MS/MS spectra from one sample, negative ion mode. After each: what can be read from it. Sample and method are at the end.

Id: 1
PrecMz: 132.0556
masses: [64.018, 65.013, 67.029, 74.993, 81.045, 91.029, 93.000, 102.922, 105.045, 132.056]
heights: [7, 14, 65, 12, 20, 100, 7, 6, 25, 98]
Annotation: Ion formula probably C7H6N3-. The call may need more than this one scan. Confidence 0.61. Retention time: 902 s. Energy setting: 35.
Annotated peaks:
  132.056 C7H6N3- (precursor)
  105.045 C6H5N2- (HCN lost)
  91.029 C5H3N2- (C2H3N lost)
  67.029 C3H3N2- (C4H3N lost)
  65.013 C3HN2- (C4H5N lost)
  64.018 C4H2N- (C3H4N2 lost)

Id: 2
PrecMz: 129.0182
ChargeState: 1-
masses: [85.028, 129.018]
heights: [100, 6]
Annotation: Ion formula probably C5H5O4-. Another ion of the same compound would help confirm this. Confidence 0.75. Retention time: 904 s. Energy setting: 35.
Annotated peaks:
  129.018 C5H5O4- (precursor)
  85.028 C4H5O2- (CO2 lost)

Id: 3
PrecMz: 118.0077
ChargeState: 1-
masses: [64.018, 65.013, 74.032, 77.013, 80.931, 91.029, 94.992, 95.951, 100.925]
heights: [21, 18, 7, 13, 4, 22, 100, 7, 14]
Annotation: Not annotated. Retention time: 906 s. Energy setting: 35.

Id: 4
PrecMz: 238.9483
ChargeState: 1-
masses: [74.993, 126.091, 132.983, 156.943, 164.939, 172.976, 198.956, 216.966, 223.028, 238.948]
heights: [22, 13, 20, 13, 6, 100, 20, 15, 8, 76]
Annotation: Reads as inorganic or metal-containing ion. Confidence 0.80. Retention time: 907 s. Energy setting: 35.

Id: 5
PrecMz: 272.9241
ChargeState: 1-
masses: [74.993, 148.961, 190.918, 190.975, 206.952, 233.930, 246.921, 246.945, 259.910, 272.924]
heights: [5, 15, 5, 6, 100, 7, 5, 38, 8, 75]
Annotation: Reads as inorganic or metal-containing ion. Confidence 0.80. Retention time: 908 s. Energy setting: 35.

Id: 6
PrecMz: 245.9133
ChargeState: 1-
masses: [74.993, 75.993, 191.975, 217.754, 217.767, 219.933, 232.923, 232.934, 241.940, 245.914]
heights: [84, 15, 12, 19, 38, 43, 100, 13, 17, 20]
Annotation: Reads as inorganic or metal-containing ion. Confidence 0.80. Retention time: 908 s. Energy setting: 35.

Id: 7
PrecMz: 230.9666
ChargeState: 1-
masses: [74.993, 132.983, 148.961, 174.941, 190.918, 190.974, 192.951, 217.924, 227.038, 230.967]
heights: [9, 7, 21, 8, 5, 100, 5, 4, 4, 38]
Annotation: Reads as inorganic or metal-containing ion. Confidence 0.80. Retention time: 908 s. Energy setting: 35.

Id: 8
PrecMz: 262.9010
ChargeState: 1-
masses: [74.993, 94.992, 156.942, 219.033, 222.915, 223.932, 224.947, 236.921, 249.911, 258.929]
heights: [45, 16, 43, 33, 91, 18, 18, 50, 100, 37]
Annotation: Reads as inorganic or metal-containing ion. Confidence 0.80. Retention time: 909 s. Energy setting: 35.

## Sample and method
MS platform: Q Exactive
Run details: material: standard mix of compounds in water; run type: standard; method: HILIC negative mode DDA; sample source: Standards; chromatography: HILIC; SeQuant ZIC- pHILIC (150 x 2.1mm,5um)
Dataset: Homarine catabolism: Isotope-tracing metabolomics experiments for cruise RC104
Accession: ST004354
